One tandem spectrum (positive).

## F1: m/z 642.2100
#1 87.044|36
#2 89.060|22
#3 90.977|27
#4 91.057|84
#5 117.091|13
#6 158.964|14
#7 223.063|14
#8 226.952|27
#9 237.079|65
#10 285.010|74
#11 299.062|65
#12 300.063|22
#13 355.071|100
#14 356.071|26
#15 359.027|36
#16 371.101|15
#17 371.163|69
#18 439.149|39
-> Likely siloxane background ion. Eluted at 741 s.

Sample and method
Source given for the study: environmental samples
Mass spectrometer: Q Exactive
Preparation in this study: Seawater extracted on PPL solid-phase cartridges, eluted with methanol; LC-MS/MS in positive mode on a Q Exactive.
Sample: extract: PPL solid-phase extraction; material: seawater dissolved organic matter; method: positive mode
Project: Marine DOM Hawaii K-Bay Survey
Tags: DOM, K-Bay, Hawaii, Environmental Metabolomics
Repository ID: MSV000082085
